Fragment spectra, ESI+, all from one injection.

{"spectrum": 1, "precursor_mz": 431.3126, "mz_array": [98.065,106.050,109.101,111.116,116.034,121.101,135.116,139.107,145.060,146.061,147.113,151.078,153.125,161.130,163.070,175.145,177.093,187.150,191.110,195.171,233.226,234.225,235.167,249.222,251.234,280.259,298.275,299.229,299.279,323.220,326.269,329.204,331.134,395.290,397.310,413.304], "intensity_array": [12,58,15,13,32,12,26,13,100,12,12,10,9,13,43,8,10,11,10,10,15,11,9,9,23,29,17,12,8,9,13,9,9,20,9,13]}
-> Tentatively N-3-hydroxy-13-methyl-hexadecanoyl glycyl-serine, CC(C)CCCCCCCCCCCC(O)CC(=O)NCC(=O)NC(CO)C(=O)O or a related isomer (C22H42N2O6, [M+H]+). Estimated probability 0.59. Retention 9.2 min.
Peak formulas, by exact mass: 106.050 = C3H8NO3+; 109.101 = C8H13+; 111.116 = C8H15+; 116.034 = C4H6NO3+; 121.101 = C9H13+; 135.116 = C10H15+; 145.060 = C5H9N2O3+; 147.113 = C6H15N2O2+; 163.070 = C5H11N2O4+; 175.145 = C8H19N2O2+; 233.226 = C17H29+; 235.167 = C15H23O2+; 249.222 = C17H29O+; 251.234 = C17H31O+; 298.275 = C18H36NO2+; 299.229 = C16H31N2O3+; 323.220 = C19H31O4+; 326.269 = C19H36NO3+; 329.204 = C16H29N2O5+; 395.290 = C22H39N2O4+
Candidates for C22H42N2O6 [M+H]+, with the chance of each: N-3-hydroxy-13-methyl-hexadecanoyl glycyl-serine, CC(C)CCCCCCCCCCCC(O)CC(=O)NCC(=O)NC(CO)C(=O)O: 0.59; CCCCCCCCCCCCCCC(O)CC(=O)NCC(=O)NC(CO)C(=O)O (in silico): 0.04; not listed: 0.37

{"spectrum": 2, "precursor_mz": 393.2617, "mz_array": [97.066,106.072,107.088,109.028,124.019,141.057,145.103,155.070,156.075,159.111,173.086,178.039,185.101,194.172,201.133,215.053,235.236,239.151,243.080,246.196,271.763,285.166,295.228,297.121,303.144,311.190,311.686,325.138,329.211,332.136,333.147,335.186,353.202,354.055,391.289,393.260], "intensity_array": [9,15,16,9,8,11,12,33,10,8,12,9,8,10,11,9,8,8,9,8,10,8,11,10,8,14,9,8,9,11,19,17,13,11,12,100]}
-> By mass alone: 97.066 C6H9O+. No confident formula. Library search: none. Retention 9.2 min.

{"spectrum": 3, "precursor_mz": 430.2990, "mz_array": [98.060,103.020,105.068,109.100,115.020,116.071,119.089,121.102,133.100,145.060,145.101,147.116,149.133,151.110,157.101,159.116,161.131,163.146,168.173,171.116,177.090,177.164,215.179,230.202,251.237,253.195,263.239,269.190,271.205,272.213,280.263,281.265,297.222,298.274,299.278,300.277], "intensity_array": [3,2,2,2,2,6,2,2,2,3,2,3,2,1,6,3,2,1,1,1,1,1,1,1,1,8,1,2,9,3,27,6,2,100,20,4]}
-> By mass alone: 157.101 C12H13+, 116.071 C5H10NO2+. No confident formula. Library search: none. Retention 9.3 min.

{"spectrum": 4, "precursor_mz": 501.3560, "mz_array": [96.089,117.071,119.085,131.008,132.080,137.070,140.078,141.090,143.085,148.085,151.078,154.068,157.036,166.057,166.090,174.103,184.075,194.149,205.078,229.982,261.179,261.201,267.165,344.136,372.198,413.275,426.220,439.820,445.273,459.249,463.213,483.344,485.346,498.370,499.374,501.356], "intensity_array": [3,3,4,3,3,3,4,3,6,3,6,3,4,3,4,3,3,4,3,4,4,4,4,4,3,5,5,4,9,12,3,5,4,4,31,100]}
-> Precursor loses H2O to 483.344. By mass alone: 143.085 C11H11+. No confident formula. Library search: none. Retention 9.3 min.

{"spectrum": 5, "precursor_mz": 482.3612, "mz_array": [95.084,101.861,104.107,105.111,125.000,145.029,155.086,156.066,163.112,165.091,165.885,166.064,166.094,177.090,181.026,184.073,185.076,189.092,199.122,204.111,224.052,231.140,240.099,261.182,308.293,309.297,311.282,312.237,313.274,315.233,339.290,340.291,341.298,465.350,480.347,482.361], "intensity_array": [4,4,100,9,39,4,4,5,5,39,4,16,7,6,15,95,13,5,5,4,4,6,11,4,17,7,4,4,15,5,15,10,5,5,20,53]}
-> Probably LPC O-16:0, C24H52NO6P, as [M+H]+. Estimated probability 0.72. Retention 9.4 min.
Peak formulas, by exact mass: 95.084 = C7H11+; 104.107 = C5H14NO+; 125.000 = C2H6O4P+; 156.066 = C7H10NO3+; 163.112 = C11H15O+; 165.091 = C10H13O2+; 177.090 = C11H13O2+; 184.073 = C5H15NO4P+; 189.092 = C12H13O2+; 313.274 = C19H37O3+; 339.290 = C21H39O3+; 482.361 = precursor

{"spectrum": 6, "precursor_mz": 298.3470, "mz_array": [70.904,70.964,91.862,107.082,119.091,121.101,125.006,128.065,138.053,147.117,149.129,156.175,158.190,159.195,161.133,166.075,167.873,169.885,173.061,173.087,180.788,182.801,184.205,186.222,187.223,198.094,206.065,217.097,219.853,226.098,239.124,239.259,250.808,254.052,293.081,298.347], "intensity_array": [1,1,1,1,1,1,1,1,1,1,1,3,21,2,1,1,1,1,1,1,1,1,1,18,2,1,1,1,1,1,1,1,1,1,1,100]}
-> Ion formula probably C20H44N+. A better scan would help confirm this. Estimated probability 0.78. Retention 9.5 min.
Peak formulas, by exact mass: 156.175 = C10H22N+; 158.190 = C10H24N+; 184.205 = C12H26N+; 186.222 = C12H28N+; 298.347 = precursor

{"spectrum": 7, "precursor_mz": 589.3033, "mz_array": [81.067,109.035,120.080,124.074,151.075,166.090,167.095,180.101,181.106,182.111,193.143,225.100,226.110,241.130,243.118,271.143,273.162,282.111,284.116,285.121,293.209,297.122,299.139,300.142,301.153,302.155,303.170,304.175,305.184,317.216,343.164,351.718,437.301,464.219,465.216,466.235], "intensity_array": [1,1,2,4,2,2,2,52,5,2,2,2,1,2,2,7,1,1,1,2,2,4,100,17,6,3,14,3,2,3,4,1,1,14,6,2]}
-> Tentatively C=CC1=C(C)C(Cc2[nH]c(Cc3[nH]c(C=C4NC(=O)C(C)=C4CC)c(C)c3CCC(=O)O)c(CCC(=O)O)c2C)NC1=O or a related isomer (C33H40N4O6, [M+H]+). Class: Tetrapyrroles and derivatives. Estimated probability 0.51. Retention 9.5 min.
Peak formulas, by exact mass: 180.101 = C10H14NO2+; 271.143 = C16H19N2O2+; 301.153 = C17H21N2O3+; 465.216 = C30H29N2O3+

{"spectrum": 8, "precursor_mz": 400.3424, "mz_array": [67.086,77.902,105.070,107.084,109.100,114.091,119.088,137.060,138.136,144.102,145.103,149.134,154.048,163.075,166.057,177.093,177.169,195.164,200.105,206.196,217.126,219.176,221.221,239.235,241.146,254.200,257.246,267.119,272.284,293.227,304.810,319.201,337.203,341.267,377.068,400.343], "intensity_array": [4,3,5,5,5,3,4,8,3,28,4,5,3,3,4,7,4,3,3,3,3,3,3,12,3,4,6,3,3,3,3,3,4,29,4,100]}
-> The ion is C23H46NO4+. Retention 9.6 min.

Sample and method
The study covers: Homo sapiens, Rattus norvegicus
Acquired on: maXis
Preparation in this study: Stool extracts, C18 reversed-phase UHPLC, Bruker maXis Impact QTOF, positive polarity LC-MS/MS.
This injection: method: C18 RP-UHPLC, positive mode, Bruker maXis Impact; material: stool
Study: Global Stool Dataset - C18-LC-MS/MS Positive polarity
